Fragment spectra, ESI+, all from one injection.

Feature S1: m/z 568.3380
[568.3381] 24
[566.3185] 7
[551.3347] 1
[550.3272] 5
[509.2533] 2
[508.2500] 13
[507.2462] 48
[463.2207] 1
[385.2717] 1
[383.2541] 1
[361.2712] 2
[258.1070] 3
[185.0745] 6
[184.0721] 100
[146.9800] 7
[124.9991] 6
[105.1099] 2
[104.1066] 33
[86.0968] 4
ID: Probably LPC 22:6, C30H50NO7P, as [M+H]+. Elutes at 6.7 min.
Assigned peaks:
- 104.1066: C5H14NO+
- 124.9991: C2H6O4P+
- 550.3272: C30H49NO6P+ (H2O lost)
- 568.3381: C30H51NO7P+ (precursor)

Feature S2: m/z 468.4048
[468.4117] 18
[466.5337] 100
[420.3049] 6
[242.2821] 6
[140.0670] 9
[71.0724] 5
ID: Best ion formula, uncertain: C28H54NO4+. A better scan would help confirm this. Some main peaks are unassigned, so the spectrum may be mixed. Elutes at 8.2 min.

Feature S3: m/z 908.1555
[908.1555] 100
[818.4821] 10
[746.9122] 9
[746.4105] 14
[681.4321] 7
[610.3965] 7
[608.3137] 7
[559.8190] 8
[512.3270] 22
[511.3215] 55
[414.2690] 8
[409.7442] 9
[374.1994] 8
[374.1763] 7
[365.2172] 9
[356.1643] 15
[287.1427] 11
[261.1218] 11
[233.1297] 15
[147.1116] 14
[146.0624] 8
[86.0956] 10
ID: Fragments with one fitting formula: 147.1116 C6H15N2O2+, 86.0956 C5H12N+. Elutes at 4.8 min.

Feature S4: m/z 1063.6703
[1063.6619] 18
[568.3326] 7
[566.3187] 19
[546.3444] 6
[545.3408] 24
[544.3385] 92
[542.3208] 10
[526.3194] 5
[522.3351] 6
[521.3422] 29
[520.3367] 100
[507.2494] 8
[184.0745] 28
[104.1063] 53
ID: Best ion formula, uncertain: C54H101N2O14P2+. This ion alone may not settle the call. Some main peaks are unassigned, so the spectrum may be mixed. Elutes at 6.7 min.

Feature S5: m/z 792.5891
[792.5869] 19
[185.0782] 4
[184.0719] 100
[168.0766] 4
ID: Probably PC O-38:6, C46H82NO7P, as [M+H]+. Elutes at 12.4 min.
Assigned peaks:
- 168.0766: C5H15NO3P+
- 792.5869: C46H83NO7P+ (precursor)

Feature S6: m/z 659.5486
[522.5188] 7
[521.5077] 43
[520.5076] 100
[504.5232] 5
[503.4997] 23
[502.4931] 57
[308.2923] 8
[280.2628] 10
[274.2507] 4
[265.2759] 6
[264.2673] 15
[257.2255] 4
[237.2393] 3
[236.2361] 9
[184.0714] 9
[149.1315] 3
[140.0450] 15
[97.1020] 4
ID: Best ion formula, uncertain: C44H71N2O2+. This ion alone may not settle the call. Elutes at 8.7 min.
Assigned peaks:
- 236.2361: C16H30N+
- 264.2673: C18H34N+
- 274.2507: C19H32N+
- 280.2628: C18H34NO+
- 308.2923: C20H38NO+
- 502.4931: C34H64NO+
- 520.5076: C34H66NO2+
- 521.5077: C38H65+

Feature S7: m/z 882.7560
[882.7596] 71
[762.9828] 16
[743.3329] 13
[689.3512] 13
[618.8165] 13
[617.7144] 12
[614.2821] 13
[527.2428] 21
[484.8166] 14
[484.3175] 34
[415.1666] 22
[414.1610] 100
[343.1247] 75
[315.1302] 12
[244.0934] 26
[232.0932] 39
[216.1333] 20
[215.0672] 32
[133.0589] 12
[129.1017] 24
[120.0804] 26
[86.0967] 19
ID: Fragments with one fitting formula: 129.1017 C6H13N2O+, 120.0804 C8H10N+, 86.0967 C5H12N+. Elutes at 6.1 min.

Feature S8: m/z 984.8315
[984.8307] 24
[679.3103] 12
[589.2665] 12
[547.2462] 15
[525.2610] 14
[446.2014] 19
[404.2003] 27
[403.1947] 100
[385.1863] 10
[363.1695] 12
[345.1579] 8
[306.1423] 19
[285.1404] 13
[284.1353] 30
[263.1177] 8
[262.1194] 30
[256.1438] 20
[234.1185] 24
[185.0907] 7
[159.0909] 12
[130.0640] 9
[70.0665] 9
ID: Fragments with one fitting formula: 159.0909 C10H11N2+, 130.0640 C9H8N+. Elutes at 4.5 min.

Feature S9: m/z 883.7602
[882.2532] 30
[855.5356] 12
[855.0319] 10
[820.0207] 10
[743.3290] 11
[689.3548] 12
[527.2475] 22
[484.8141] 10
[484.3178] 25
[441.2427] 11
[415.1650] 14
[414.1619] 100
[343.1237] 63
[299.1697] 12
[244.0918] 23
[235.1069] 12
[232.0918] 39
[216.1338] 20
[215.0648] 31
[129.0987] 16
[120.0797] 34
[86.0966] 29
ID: Fragments with one fitting formula: 120.0797 C8H10N+, 86.0966 C5H12N+. Elutes at 6.1 min.

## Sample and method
Source given for the study: food metagenome
Acquired on: maXis
Run details: setting: solid material, frozen; method: C18 reverse phase UHPLC, ESI positive, Bruker maXis impact HD; extract: ethanol-water (19:1); material: Duck_cooked_NS_as_to_skin_eaten
Data set: GFOP - Food - Beverage - Data set 1
